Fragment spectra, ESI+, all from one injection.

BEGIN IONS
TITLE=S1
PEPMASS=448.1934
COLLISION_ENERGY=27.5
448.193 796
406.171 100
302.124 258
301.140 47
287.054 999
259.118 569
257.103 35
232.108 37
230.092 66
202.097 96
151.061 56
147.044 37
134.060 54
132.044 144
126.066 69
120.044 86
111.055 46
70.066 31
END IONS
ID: [M+H]+ of C19H25N7O6; a weak lead is NC1=NC2NCC(CNc3ccc(C(=O)NC(CCC(=O)O)C(=O)O)cc3)NC2C(=O)N1 or something close to it.
Ranked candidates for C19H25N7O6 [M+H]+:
  NC1=NC2NCC(CNc3ccc(C(=O)NC(CCC(=O)O)C(=O)O)cc3)NC2C(=O)N1: 0.37
  none of these: 0.63
Peaks:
  448.193 = precursor
  406.171 = C18H24N5O6+
  302.124 = C14H16N5O3+
  230.092 = C12H12N3O2+
  202.097 = C11H12N3O+
  134.060 = C8H8NO+
  132.044 = C8H6NO+
  126.066 = C5H8N3O+
  120.044 = C7H6NO+
  111.055 = C5H7N2O+

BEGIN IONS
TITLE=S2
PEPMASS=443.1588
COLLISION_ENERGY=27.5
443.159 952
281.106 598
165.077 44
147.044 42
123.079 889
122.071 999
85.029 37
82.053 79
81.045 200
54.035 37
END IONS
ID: Tentative composition C18H27N4O7S+.
Ranked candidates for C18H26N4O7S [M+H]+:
  Cc1ncc(Cn2c(C)c(CCOC3OC(CO)C(O)C(O)C3O)sc2=O)c(N)n1 (in silico): 0.17
  none of these: 0.83
Peaks:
  443.159 = precursor
  281.106 = C12H17N4O2S+
  165.077 = C7H9N4O+
  147.044 = C9H7O2+
  123.079 = C6H9N3+•
  122.071 = C6H8N3+
  81.045 = C4H5N2+

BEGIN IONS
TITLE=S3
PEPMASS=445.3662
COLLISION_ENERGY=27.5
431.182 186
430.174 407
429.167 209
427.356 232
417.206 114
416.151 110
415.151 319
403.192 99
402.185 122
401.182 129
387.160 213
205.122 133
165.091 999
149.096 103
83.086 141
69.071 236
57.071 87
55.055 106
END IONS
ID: Tentative composition C29H49O3+.

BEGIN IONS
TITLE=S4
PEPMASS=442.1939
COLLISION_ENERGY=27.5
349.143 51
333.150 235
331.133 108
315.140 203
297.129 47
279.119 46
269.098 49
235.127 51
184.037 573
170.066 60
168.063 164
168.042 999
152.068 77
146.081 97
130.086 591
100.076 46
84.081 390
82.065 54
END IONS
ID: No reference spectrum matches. No formula scored well. Low-mass fragments fit 146.081 C6H12NO3+, 130.086 C6H12NO2+, 84.081 C5H10N+, 82.065 C5H8N+. Possible markers: 84.081 (lysine or pipecolate immonium).

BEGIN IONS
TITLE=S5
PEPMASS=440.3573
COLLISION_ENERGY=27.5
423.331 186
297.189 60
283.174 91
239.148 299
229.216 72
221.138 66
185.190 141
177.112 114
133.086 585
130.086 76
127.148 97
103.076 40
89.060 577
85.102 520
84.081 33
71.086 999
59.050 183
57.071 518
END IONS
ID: [M+NH4]+ of C22H46O7; a weak lead is CCCCCCCCCCOCCOCCOCCOCCOCCOCCO or something close to it.
Ranked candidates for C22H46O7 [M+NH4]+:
  CCCCCCCCCCOCCOCCOCCOCCOCCOCCO: 0.61
  CC(C)CCCCCCCOCCOCCOCCOCCOCCOCCO: 0.06
  none of these: 0.33
Peaks:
  423.331 = C22H47O7+
  283.174 = C12H27O7+
  239.148 = C10H23O6+
  229.216 = C14H29O2+
  221.138 = C10H21O5+
  185.190 = C12H25O+
  177.112 = C8H17O4+
  133.086 = C6H13O3+
  127.148 = C9H19+
  103.076 = C5H11O2+
  89.060 = C4H9O2+
  85.102 = C6H13+
  71.086 = C5H11+
  59.050 = C3H7O+
  57.071 = C4H9+

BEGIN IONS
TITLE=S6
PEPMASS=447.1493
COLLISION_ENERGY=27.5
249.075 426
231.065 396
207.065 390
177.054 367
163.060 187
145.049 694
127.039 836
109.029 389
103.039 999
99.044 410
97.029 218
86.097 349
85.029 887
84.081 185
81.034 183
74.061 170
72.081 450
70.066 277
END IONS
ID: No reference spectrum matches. No formula scored well. Low-mass fragments fit 127.039 C6H7O3+, 109.029 C6H5O2+, 103.039 C4H7O3+, 99.044 C5H7O2+, 97.029 C5H5O2+, 86.097 C5H12N+, 85.029 C4H5O2+, 84.081 C5H10N+, 81.034 C5H5O+, 74.061 C3H8NO+, 72.081 C4H10N+. Possible markers: 86.097 (leucine or isoleucine immonium), 84.081 (lysine or pipecolate immonium).

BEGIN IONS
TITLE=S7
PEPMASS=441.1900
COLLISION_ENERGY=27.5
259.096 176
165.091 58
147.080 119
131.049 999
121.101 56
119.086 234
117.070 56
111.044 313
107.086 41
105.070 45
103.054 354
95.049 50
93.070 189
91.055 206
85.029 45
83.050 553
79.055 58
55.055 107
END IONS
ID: Tentative composition C25H29O7+.
Peaks:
  259.096 = C15H15O4+
  165.091 = C10H13O2+
  147.080 = C10H11O+
  131.049 = C9H7O+
  121.101 = C9H13+
  119.086 = C9H11+
  117.070 = C9H9+
  111.044 = C6H7O2+
  107.086 = C8H11+
  105.070 = C8H9+
  103.054 = C8H7+
  95.049 = C6H7O+
  93.070 = C7H9+
  91.055 = C7H7+
  85.029 = C4H5O2+
  83.050 = C5H7O+
  79.055 = C6H7+
  55.055 = C4H7+

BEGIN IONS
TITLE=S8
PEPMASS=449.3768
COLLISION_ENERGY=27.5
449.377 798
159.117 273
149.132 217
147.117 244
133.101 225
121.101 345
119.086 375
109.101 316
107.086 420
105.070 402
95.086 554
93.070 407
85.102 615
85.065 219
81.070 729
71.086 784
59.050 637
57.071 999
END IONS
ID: Tentative composition C32H49O+.
Peaks:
  449.377 = precursor
  159.117 = C12H15+
  149.132 = C11H17+
  147.117 = C11H15+
  133.101 = C10H13+
  121.101 = C9H13+
  119.086 = C9H11+
  109.101 = C8H13+
  107.086 = C8H11+
  105.070 = C8H9+
  95.086 = C7H11+
  93.070 = C7H9+
  85.102 = C6H13+
  85.065 = C5H9O+
  81.070 = C6H9+
  71.086 = C5H11+
  59.050 = C3H7O+
  57.071 = C4H9+

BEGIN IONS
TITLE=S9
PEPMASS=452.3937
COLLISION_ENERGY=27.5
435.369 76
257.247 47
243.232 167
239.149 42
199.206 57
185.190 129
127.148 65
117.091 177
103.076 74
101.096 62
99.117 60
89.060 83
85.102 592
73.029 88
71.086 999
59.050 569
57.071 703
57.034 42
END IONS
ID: [M+NH4]+ of C24H50O6; a weak lead is CCCCCCCCCCCCCCOCCOCCOCCOCCOCCO or something close to it. Class: Organooxygen compounds.
Ranked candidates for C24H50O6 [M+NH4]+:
  CCCCCCCCCCCCCCOCCOCCOCCOCCOCCO: 0.35
  none of these: 0.65
Peaks:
  435.369 = C24H51O6+
  243.232 = C15H31O2+
  239.149 = C10H23O6+
  199.206 = C13H27O+
  185.190 = C12H25O+
  127.148 = C9H19+
  117.091 = C6H13O2+
  103.076 = C5H11O2+
  101.096 = C6H13O+
  99.117 = C7H15+
  85.102 = C6H13+
  73.029 = C3H5O2+
  71.086 = C5H11+
  59.050 = C3H7O+
  57.071 = C4H9+
  57.034 = C3H5O+

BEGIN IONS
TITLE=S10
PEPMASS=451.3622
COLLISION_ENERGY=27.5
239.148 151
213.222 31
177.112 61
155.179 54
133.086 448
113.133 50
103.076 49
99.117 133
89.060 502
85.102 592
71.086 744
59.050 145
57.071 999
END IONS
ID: [M+H]+ of C24H50O7; a weak lead is Hexaethylene glycol monododecyl ether, CCCCCCCCCCCCOCCOCCOCCOCCOCCOCCO or something close to it.
Ranked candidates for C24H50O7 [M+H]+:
  Hexaethylene glycol monododecyl ether, CCCCCCCCCCCCOCCOCCOCCOCCOCCOCCO: 0.54
  none of these: 0.46
Peaks:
  239.148 = C10H23O6+
  155.179 = C11H23+
  113.133 = C8H17+
  103.076 = C5H11O2+
  99.117 = C7H15+
  85.102 = C6H13+
  71.086 = C5H11+
  59.050 = C3H7O+
  57.071 = C4H9+

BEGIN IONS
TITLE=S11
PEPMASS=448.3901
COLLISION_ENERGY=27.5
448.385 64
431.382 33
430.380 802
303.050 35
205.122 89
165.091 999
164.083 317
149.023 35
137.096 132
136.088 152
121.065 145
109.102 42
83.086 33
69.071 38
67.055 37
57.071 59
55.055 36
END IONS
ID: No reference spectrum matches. Candidate ion formulas, none certain: C27H50N3O2+, score 0.68. If right, neutral C27H49N3O2, [M+H]+. Under C27H50N3O2+: fragments: 430.380 C27H48N3O+, 205.122 C13H17O2+, 165.091 C10H13O2+, 164.083 C8H10N3O+, 137.096 C9H13O+, 121.065 C8H9O+, 109.102 C8H13+, 57.071 C4H9+. Losses from the precursor: H2O to 430.380.

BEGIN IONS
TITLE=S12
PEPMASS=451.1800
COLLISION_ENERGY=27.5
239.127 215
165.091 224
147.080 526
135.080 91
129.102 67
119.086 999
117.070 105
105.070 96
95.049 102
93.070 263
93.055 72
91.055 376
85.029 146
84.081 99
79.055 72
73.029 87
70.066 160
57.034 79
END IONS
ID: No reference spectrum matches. No formula scored well. Low-mass fragments fit 119.086 C9H11+, 117.070 C9H9+, 105.070 C8H9+, 95.049 C6H7O+, 93.070 C7H9+, 93.055 C3H9O3+, 91.055 C7H7+, 85.029 C4H5O2+, 84.081 C5H10N+, 79.055 C6H7+, 73.029 C3H5O2+, 70.066 C4H8N+. Possible markers: 91.055 (benzyl or tropylium), 70.066 (proline immonium).

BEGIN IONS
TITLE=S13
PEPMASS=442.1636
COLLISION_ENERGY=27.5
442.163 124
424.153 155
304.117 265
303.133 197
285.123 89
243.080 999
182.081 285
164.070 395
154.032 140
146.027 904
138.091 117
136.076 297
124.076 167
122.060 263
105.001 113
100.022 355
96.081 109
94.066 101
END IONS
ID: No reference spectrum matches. Candidate ion formulas, none certain: C19H28N3O7S+, score 0.75. If right, neutral C19H27N3O7S, [M+H]+. Under C19H28N3O7S+: main product ions: 424.153 C19H26N3O6S+, 303.133 C16H19N2O4+, 285.123 C16H17N2O3+, 243.080 C10H15N2O3S+, 182.081 C9H12NO3+, 164.070 C9H10NO2+, 154.032 C7H8NOS+, 146.027 C5H8NO2S+, 138.091 C8H12NO+, 136.076 C8H10NO+, 124.076 C7H10NO+, 122.060 C7H8NO+, 105.001 C3H5O2S+, 100.022 C4H6NS+, 96.081 C6H10N+, 94.066 C6H8N+. Losses from the precursor: H2O to 424.153.

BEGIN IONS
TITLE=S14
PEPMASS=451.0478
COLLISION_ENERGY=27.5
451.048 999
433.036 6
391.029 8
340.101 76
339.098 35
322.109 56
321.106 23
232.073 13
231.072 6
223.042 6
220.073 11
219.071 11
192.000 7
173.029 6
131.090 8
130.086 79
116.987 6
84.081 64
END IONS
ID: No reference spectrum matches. No formula scored well. Losses from the precursor: C2H4O2 to 391.029. Low-mass fragments fit 130.086 C6H12NO2+, 84.081 C5H10N+. Possible markers: 84.081 (lysine or pipecolate immonium).

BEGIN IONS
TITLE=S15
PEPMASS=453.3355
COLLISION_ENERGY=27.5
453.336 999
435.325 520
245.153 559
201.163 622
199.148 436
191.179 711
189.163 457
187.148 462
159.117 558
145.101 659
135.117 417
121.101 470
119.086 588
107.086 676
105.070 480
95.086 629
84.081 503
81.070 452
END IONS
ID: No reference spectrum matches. No formula scored well. Low-mass fragments fit 159.117 C12H15+, 145.101 C11H13+, 135.117 C10H15+, 121.101 C9H13+, 119.086 C9H11+, 107.086 C8H11+, 105.070 C8H9+, 95.086 C7H11+, 84.081 C5H10N+, 81.070 C6H9+. Possible markers: 84.081 (lysine or pipecolate immonium).

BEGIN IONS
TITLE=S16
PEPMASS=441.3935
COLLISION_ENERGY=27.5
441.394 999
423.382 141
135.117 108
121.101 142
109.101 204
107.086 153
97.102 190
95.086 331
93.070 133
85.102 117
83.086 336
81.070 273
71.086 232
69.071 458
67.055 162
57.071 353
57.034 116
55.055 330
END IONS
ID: A weak lead: MG 24:1, C27H52O4, [M+H]+.
Peaks:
  441.394 = precursor
  135.117 = C10H15+
  121.101 = C9H13+
  109.101 = C8H13+
  107.086 = C8H11+
  97.102 = C7H13+
  95.086 = C7H11+
  93.070 = C7H9+
  85.102 = C6H13+
  83.086 = C6H11+
  81.070 = C6H9+
  71.086 = C5H11+
  69.071 = C5H9+
  67.055 = C5H7+
  57.071 = C4H9+
  57.034 = C3H5O+
  55.055 = C4H7+

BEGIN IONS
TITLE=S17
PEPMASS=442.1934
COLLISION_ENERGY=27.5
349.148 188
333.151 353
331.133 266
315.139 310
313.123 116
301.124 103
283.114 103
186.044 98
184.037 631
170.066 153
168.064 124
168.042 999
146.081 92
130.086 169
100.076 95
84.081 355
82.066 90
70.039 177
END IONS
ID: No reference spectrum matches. No formula scored well. Low-mass fragments fit 146.081 C6H12NO3+, 130.086 C6H12NO2+, 100.076 C5H10NO+, 84.081 C5H10N+, 82.066 C5H8N+. Possible markers: 84.081 (lysine or pipecolate immonium).

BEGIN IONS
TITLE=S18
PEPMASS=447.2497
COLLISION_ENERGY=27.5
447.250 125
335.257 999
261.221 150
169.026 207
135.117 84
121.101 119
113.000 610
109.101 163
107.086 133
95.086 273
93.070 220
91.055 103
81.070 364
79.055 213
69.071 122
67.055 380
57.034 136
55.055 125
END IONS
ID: Tentative composition C22H40O7P+.
Ranked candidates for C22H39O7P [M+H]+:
  CCC=CCC=CCC=CCCCCCCCC(=O)OCC(O)COP(=O)(O)OC (in silico): 0.17
  none of these: 0.83
Peaks:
  447.250 = precursor
  335.257 = C21H35O3+
  261.221 = C18H29O+
  169.026 = C4H10O5P+
  135.117 = C10H15+
  121.101 = C9H13+
  113.000 = CH6O4P+
  109.101 = C8H13+
  107.086 = C8H11+
  95.086 = C7H11+
  93.070 = C7H9+
  91.055 = C7H7+
  81.070 = C6H9+
  79.055 = C6H7+
  69.071 = C5H9+
  67.055 = C5H7+
  57.034 = C3H5O+
  55.055 = C4H7+

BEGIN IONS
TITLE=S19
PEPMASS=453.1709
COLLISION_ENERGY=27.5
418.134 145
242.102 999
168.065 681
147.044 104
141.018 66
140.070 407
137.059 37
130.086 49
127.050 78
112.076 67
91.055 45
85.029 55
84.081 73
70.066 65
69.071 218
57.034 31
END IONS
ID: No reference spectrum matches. No formula scored well. Low-mass fragments fit 127.050 C5H7N2O2+, 112.076 C6H10NO+, 85.029 C4H5O2+, 84.081 C5H10N+, 69.071 C5H9+.

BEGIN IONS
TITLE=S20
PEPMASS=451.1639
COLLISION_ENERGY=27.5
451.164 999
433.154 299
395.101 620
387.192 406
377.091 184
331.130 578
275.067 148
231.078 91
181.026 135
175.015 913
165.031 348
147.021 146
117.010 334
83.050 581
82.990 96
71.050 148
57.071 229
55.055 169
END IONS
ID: Tentative composition C19H33O8P2+.
Peaks:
  451.164 = precursor
  433.154 = C19H31O7P2+
  395.101 = C15H25O8P2+
  377.091 = C15H23O7P2+
  231.078 = C10H16O4P+
  181.026 = C5H10O5P+
  175.015 = C6H8O4P+
  165.031 = C5H10O4P+
  147.021 = C5H8O3P+
  83.050 = C5H7O+
  82.990 = H4O3P+
  71.050 = C4H7O+
  57.071 = C4H9+
  55.055 = C4H7+

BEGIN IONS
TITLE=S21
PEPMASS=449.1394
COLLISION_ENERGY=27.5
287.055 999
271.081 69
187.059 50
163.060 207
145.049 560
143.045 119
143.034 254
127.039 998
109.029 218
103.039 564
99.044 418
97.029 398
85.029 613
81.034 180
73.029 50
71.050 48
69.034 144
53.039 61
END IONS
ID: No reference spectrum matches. Candidate ion formulas, none certain: C17H25N2O12+, score 0.80. If right, neutral C17H24N2O12, [M+H]+. Under C17H25N2O12+: fragment formulas: 287.055 C15H11O6+, 271.081 C12H15O7+, 187.059 C8H11O5+, 163.060 C6H11O5+, 145.049 C6H9O4+, 143.045 C5H7N2O3+, 143.034 C6H7O4+, 127.039 C6H7O3+, 109.029 C6H5O2+, 103.039 C4H7O3+, 99.044 C5H7O2+, 97.029 C5H5O2+, 85.029 C4H5O2+, 81.034 C5H5O+, 73.029 C3H5O2+, 71.050 C4H7O+, 69.034 C4H5O+, 53.039 C4H5+.

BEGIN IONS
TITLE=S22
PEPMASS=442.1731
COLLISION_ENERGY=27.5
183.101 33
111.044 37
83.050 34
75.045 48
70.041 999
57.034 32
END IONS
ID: Tentative composition C20H29ClN3O6+.
Peaks:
  75.045 = C3H7O2+

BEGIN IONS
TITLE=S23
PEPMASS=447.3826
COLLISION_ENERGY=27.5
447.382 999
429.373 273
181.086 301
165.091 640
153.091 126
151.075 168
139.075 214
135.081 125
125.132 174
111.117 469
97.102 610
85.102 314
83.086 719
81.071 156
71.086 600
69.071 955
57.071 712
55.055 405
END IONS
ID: Ion C29H51O3+, likely [M+H]+ of C29H50O3; structure open. Class: Prenol lipids.
Ranked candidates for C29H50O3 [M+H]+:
  Tocopherylquinone, CC1=C(C)C(=O)C(CCC(C)(O)CCCC(C)CCCC(C)CCCC(C)C)=C(C)C1=O: 0.30
  Cc1c(O)c(C)c2c(c1CO)OC(C)(CCCC(C)CCCC(C)CCCC(C)C)CC2: 0.16
  CC1=C(C)C2(O)OC(C)(CCCC(C)CCCC(C)CCCC(C)C)CCC2=C(C)C1=O: 0.10
  CC1=C(C)C2=C(CCC(C)(CCCC(C)CCCC(C)CCCC(C)C)O2)C(C)(O)C1=O: 0.07
  Cc1c(C)c2c(c(C)c1OO)CCC(C)(CCCC(C)CCCC(C)CCCC(C)C)O2: 0.06
  none of these: 0.31
Peaks:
  447.382 = precursor
  429.373 = C29H49O2+
  181.086 = C10H13O3+
  165.091 = C10H13O2+
  153.091 = C9H13O2+
  151.075 = C9H11O2+
  139.075 = C8H11O2+
  135.081 = C9H11O+
  125.132 = C9H17+
  111.117 = C8H15+
  97.102 = C7H13+
  85.102 = C6H13+
  83.086 = C6H11+
  81.071 = C6H9+
  71.086 = C5H11+
  69.071 = C5H9+
  57.071 = C4H9+
  55.055 = C4H7+

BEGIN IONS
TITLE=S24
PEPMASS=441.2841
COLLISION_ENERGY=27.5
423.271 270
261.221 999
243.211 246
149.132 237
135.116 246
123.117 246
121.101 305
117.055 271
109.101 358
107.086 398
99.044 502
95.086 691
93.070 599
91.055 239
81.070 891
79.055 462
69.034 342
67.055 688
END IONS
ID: Ion C24H41O7+, likely [M+H]+ of C24H40O7; structure open.
Peaks:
  261.221 = C18H29O+
  243.211 = C18H27+
  149.132 = C11H17+
  135.116 = C10H15+
  123.117 = C9H15+
  121.101 = C9H13+
  117.055 = C5H9O3+
  109.101 = C8H13+
  107.086 = C8H11+
  99.044 = C5H7O2+
  95.086 = C7H11+
  93.070 = C7H9+
  91.055 = C7H7+
  81.070 = C6H9+
  79.055 = C6H7+
  69.034 = C4H5O+
  67.055 = C5H7+

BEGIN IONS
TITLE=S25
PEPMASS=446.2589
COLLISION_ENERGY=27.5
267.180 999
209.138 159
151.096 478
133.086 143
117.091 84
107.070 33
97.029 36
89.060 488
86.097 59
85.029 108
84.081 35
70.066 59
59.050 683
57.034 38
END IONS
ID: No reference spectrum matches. No formula scored well. Low-mass fragments fit 117.091 C6H13O2+, 89.060 C4H9O2+, 86.097 C5H12N+, 85.029 C4H5O2+, 70.066 C4H8N+. Possible markers: 89.060 (polyethylene glycol unit).

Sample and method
Source given for the study: Pithecellobium dulce
MS platform: Q Exactive
Data set: Reference metabolome of Pithecellobium dulce, several tissues, redundant spectra removed
